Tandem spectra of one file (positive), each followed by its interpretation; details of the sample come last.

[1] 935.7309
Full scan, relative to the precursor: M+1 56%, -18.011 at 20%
81.0692[7] [C6H9+]
103.9676[34]
103.9721[14]
279.2297[7]
335.2166[135]
601.5123[14]
602.5161[15]
603.5201[10] [C35H71O7+]
604.5277[9]
617.5038[10] [C37H70NaO5+]
618.5101[17]
619.5217[12]
620.5254[22]
623.4960[7]
639.4912[8]
653.4705[113]
655.4857[101]
935.7239[999] [C57H100NaO8+ (precursor)]
ID: Tentative composition C57H100NaO8+. tR 13.0 min. Energy setting: 27.

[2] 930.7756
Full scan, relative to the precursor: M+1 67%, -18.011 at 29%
81.0694[153] [C6H9+]
95.0850[207] [C7H11+]
109.1006[162] [C8H13+]
121.1004[132] [C9H13+]
135.1160[149] [C10H15+]
149.1315[122] [C11H17+]
277.2141[657] [C18H29O2+]
295.2246[236] [C18H31O3+]
337.2712[388] [C21H37O3+]
339.2869[474] [C21H39O3+]
351.2506[217] [C21H35O4+]
601.5150[999] [C39H69O4+]
613.4781[204] [C39H65O5+]
615.4941[225] [C39H67O5+]
617.5096[116] [C39H69O5+]
631.4888[706] [C39H67O6+]
633.5045[651] [C39H69O6+]
895.7331[186] [C57H99O7+ (H2O + NH3 lost)]
ID: Tentative composition C57H104NO8+. tR 13.1 min. Energy setting: 27.

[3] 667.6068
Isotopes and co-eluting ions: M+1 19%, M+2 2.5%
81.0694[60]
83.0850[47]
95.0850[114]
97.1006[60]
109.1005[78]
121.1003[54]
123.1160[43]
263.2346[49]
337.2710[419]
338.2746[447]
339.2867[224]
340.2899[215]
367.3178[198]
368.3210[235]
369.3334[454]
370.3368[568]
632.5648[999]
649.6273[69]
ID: Tentative composition C41H80NO5+. tR 13.1 min. Energy setting: 27.

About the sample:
Species: Helicoverpa armigera
Mass spectrometer: Thermo Fusion Tribrid Orbitrap
Study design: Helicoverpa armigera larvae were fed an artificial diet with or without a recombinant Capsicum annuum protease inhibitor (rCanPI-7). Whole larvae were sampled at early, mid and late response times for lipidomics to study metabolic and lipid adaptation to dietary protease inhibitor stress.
Material: whole larvae
Treatment: artificial diet (control)
Medium: artificial diet
Method: positive mode
Time: late response (48 h)
Study: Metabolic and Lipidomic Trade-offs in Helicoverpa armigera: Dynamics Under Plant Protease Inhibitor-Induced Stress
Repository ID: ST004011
